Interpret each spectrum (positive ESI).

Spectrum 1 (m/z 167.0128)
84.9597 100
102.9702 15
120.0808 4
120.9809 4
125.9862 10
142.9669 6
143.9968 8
Reads as inorganic or metal-containing ion. Observed at 4.8 min.

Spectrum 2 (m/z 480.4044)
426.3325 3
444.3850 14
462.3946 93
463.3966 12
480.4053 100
Tentative composition C29H54NO4+. Observed at 4.8 min.
Assigned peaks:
  444.3850 C29H50NO2+
  462.3946 C29H52NO3+
  480.4053 C29H54NO4+ precursor

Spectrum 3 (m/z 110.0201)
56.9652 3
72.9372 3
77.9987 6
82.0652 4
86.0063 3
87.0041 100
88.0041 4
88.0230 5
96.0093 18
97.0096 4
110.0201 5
Reads as magnesium adduct ion (MgC2H4N3O+). This scan alone may not settle the call. Observed at 4.7 min.

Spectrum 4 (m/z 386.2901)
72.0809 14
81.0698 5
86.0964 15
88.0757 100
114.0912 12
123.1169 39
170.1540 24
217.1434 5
[M+H]+ of C21H39NO5; a weak lead is COC(=O)CCCCCCCCC(=O)OC1CC(C)(C)N(OC)C(C)(C)C1 or something close to it. Observed at 4.9 min.
Assigned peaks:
  72.0809 C4H10N+
  81.0698 C6H9+
  86.0964 C5H12N+
  88.0757 C4H10NO+
  114.0912 C6H12NO+
  123.1169 C9H15+
  170.1540 C10H20NO+
  217.1434 C11H21O4+

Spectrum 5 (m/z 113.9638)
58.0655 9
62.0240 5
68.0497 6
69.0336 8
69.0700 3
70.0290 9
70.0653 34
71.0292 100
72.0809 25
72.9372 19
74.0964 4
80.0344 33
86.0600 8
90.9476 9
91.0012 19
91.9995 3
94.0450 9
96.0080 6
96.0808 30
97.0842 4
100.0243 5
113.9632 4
Unassigned. Observed at 4.6 min.

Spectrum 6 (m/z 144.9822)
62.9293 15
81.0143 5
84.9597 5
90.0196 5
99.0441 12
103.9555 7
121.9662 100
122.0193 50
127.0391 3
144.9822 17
Reads as inorganic or metal-containing ion. This scan alone may not settle the call. Observed at 4.7 min.

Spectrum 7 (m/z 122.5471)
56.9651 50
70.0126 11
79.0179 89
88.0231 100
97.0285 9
Not annotated. Observed at 5.0 min.

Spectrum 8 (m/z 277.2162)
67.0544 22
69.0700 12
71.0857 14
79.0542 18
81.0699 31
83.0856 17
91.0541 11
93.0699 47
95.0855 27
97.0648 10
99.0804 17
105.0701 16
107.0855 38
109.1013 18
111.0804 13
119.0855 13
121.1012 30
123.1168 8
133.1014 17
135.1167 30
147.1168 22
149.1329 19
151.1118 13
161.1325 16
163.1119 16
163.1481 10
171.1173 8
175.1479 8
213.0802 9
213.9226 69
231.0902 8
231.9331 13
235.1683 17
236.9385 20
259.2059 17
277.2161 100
Ion formula C18H29O2+; adduct and structure open. Observed at 4.9 min.
Assigned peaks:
  67.0544 C5H7+
  69.0700 C5H9+
  71.0857 C5H11+
  79.0542 C6H7+
  81.0699 C6H9+
  83.0856 C6H11+
  91.0541 C7H7+
  93.0699 C7H9+
  95.0855 C7H11+
  97.0648 C6H9O+
  99.0804 C6H11O+
  105.0701 C8H9+
  107.0855 C8H11+
  109.1013 C8H13+
  111.0804 C7H11O+
  119.0855 C9H11+
  121.1012 C9H13+
  123.1168 C9H15+
  133.1014 C10H13+
  135.1167 C10H15+
  147.1168 C11H15+
  149.1329 C11H17+
  151.1118 C10H15O+
  161.1325 C12H17+
  163.1119 C11H15O+
  163.1481 C12H19+
  175.1479 C13H19+
  259.2059 C18H27O+
  277.2161 C18H29O2+ precursor

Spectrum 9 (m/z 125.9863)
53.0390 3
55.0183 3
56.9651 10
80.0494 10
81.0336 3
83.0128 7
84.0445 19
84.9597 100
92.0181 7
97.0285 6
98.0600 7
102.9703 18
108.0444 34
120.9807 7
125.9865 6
Reads as calcium adduct ion (CaC3H4NO2+). Observed at 5.0 min.

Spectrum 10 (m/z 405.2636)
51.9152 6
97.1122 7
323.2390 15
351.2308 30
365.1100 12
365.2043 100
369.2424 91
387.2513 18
Likely formula C24H36O5 ([M+H]+, ion C24H37O5+). Observed at 4.8 min.

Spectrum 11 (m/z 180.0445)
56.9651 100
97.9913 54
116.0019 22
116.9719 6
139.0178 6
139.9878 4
Reads as calcium adduct ion (CaC6H10N3O+). Observed at 4.9 min.

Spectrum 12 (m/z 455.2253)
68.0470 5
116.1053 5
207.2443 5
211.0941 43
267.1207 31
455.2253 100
Tentative composition C21H36NaO9+. Observed at 5.0 min.
Assigned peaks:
  211.0941 C9H16NaO4+
  267.1207 C12H20NaO5+
  455.2253 C21H36NaO9+ precursor

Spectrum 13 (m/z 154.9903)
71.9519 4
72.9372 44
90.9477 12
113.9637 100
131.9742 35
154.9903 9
Reads as inorganic or metal-containing ion. Observed at 4.6 min.

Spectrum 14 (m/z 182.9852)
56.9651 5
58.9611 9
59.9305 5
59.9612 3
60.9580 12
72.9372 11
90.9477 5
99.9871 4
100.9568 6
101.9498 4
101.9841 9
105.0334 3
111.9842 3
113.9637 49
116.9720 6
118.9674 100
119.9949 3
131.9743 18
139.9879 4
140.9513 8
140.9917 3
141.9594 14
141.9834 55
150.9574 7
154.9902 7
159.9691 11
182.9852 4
Reads as inorganic or metal-containing ion. Observed at 4.8 min.

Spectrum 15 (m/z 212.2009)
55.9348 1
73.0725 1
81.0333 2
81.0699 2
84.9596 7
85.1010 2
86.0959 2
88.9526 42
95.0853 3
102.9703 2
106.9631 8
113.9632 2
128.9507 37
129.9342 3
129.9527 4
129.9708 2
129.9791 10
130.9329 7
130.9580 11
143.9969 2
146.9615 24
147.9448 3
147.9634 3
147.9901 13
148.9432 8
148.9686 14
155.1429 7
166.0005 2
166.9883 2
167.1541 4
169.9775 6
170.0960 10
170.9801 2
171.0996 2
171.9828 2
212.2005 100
Tentative composition C13H26NO+. The call may need more than this one scan. Much of the strong signal is not assigned to this ion. Observed at 4.7 min.

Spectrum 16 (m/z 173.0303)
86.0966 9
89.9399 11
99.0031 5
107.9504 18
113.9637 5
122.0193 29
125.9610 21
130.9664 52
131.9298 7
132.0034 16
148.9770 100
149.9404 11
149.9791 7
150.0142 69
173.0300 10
Reads as inorganic or metal-containing ion. Observed at 4.9 min.

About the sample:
Species named by the depositors: Mammalia
Mass spectrometer: Q Exactive
Sample: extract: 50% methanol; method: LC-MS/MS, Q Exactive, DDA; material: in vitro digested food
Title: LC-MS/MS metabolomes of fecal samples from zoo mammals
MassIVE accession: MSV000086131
